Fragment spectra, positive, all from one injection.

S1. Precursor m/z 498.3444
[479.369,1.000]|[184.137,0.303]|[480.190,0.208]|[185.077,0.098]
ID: Ion formula probably C24H51NO7P+. What was isolated is the M+2 isotope of that ion. tR 7.4 min.

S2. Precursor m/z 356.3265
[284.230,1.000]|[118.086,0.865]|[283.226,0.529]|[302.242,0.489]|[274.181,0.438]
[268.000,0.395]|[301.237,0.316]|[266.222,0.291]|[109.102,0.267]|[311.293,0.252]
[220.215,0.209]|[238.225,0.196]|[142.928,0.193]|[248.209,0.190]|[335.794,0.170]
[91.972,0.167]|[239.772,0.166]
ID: Fragments with one fitting formula: 118.086 C5H12NO2+, 109.102 C8H13+. tR 6.9 min.

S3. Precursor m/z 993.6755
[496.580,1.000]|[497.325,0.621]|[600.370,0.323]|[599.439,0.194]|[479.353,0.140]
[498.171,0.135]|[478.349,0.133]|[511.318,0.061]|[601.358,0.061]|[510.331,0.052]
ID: Ion formula probably C48H101N2O14P2+. What was isolated is the M+2 isotope of that ion. tR 7.5 min.

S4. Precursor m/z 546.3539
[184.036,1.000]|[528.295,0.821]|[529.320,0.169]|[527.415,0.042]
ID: Ion formula C28H53NO7P+; adduct and structure open. A better scan would help confirm this. tR 7.0 min.

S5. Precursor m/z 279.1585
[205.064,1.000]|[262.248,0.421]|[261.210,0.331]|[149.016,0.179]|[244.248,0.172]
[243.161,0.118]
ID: Ion formula C16H23O4+; adduct and structure open. A better scan would help confirm this. Much of the strong signal is not assigned to this ion. tR 7.4 min.

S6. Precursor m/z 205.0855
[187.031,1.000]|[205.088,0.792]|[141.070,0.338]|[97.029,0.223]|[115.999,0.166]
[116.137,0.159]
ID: Ion formula probably C12H13O3+. A better scan would help confirm this. tR 7.5 min.

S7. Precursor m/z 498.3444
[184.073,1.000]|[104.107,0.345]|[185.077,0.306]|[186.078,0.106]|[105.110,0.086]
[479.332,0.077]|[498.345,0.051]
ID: Ion formula probably C24H51NO7P+. What was isolated is the M+2 isotope of that ion. Estimated probability 0.78. tR 7.4 min.

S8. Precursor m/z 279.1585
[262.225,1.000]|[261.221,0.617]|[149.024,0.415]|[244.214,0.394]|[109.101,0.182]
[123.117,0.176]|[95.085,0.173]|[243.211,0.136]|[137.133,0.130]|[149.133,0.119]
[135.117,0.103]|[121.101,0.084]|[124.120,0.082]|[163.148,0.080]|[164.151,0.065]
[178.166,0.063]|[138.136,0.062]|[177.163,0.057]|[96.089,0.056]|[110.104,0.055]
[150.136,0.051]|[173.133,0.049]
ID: Ion C16H23O4+, likely [M+H]+ of C16H22O4; structure open. tR 7.4 min.

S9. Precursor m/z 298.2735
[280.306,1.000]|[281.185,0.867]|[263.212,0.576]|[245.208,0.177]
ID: Ion formula probably C18H36NO2+. Much of the strong signal is not assigned to this ion. tR 6.7 min.

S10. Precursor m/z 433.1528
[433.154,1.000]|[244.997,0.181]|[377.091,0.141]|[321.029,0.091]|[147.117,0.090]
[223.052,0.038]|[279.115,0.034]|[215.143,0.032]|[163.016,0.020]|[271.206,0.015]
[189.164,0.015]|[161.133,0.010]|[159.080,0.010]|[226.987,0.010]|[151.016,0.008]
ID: Precursor loses C4H8 to 377.091. Fragments with one fitting formula: 161.133 C12H17+, 147.117 C11H15+. Ranked ion formulas (unconfirmed): C19H31O7P2+ (96% of fragment height); C24H27NaO4P+ (100% of fragment height). tR 7.5 min.

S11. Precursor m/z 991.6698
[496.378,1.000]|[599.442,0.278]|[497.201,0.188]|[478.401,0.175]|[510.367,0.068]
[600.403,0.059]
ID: Ion formula C48H101N2O14P2+; adduct and structure open. A better scan would help confirm this. Estimated probability 0.96. tR 7.4 min.
Peaks:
  478.401 = C26H57NO4P+
  496.378 = C32H50NO3+

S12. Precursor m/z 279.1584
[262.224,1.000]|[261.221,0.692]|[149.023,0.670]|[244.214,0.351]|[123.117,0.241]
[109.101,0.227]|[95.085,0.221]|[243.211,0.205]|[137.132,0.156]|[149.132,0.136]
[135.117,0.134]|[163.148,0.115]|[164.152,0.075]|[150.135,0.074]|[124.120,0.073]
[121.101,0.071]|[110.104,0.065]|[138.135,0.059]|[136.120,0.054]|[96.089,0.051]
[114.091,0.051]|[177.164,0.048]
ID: Ion C16H23O4+, likely [M+H]+ of C16H22O4; structure open. tR 7.2 min.

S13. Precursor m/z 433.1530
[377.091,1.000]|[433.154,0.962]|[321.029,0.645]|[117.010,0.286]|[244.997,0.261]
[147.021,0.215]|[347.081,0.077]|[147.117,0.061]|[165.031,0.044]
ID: Ion formula probably C19H31O7P2+. Estimated probability 0.54. tR 7.4 min.
Peaks:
  147.021 = C5H8O3P+
  147.117 = C11H15+
  165.031 = C5H10O4P+
  244.997 = C5H11O7P2+
  321.029 = C11H15O7P2+
  347.081 = C14H21O6P2+ (C5H10O lost)
  377.091 = C15H23O7P2+ (C4H8 lost)
  433.154 = C19H31O7P2+ (precursor)
Possible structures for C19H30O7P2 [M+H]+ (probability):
  CC(C)(C)c1ccc(OP2(=O)OCC3(COP(=O)(O)C3)CO2)c(C(C)(C)C)c1 (in silico) 0.16
  not listed 0.84

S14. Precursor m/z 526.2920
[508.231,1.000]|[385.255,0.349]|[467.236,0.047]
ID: Ion formula C27H45NO7P+; adduct and structure open. A better scan would help confirm this. Much of the strong signal is not assigned to this ion. tR 6.6 min.

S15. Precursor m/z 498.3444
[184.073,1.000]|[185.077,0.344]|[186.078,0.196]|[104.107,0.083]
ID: Ion formula probably C24H51NO7P+. What was isolated is the M+2 isotope of that ion. Estimated probability 0.66. tR 7.2 min.

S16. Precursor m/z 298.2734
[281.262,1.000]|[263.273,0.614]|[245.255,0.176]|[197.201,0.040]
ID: Ion formula probably C18H36NO2+. A better scan would help confirm this. Much of the strong signal is not assigned to this ion. tR 6.5 min.

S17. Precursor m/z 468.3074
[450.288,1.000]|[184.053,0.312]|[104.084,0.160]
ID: Ion formula C22H47NO7P+; adduct and structure open. A better scan would help confirm this. Much of the strong signal is not assigned to this ion. tR 6.2 min.

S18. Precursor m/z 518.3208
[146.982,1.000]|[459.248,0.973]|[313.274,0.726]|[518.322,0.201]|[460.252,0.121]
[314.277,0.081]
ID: A weak lead: LPC 16:0, C24H50NO7P, [M+Na]+. Estimated probability 0.64. tR 7.1 min.
Peaks:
  146.982 = C2H5NaO4P+
  313.274 = C19H37O3+
  459.248 = C21H41NaO7P+ (C3H9N lost)
  518.322 = C24H50NNaO7P+ (precursor)

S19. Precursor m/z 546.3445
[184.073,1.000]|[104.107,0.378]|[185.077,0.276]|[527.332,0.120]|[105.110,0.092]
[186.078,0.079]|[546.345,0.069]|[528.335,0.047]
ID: A weak lead: LPC 20:4, C28H50NO7P, [M+H]+. What was isolated is the M+2 isotope of that ion. Estimated probability 0.64. tR 6.7 min.

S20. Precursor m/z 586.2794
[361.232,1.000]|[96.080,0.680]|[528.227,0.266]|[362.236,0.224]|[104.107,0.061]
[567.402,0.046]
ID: Fragments with one fitting formula: 104.107 C5H14NO+, 96.080 C6H10N+. tR 7.3 min.

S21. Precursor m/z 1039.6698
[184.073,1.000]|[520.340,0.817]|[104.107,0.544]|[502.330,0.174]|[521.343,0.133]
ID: Ion formula probably C52H101N2O14P2+. Likely class: Glycerophospholipids. Estimated probability 0.84. tR 6.8 min.
Peaks:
  104.107 = C5H14NO+
  184.073 = C5H15NO4P+

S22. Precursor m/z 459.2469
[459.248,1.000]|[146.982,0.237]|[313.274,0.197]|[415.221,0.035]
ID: Tentatively C=COP(=O)(O)OCC(O)COC(=O)CCCCCCCCCCCCCCC or a related isomer (C21H41O7P, [M+Na]+). Likely class: Glycerophospholipids. Estimated probability 0.51. tR 7.6 min.
Peaks:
  146.982 = C2H5NaO4P+
  313.274 = C19H37O3+
  415.221 = C19H37NaO6P+ (C2H4O lost)
  459.248 = C21H41NaO7P+ (precursor)
Possible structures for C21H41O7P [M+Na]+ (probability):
  C=COP(=O)(O)OCC(O)COC(=O)CCCCCCCCCCCCCCC 0.25
  CCCCCCCCCCCCCCCC(=O)OCC(O)COP1(=O)OCCO1 (in silico) 0.10
  not listed 0.65

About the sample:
Sample origin: Homo sapiens
Extract: modified Folch chloroform/methanol
Method: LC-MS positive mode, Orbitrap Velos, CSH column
Material: plasma
Study: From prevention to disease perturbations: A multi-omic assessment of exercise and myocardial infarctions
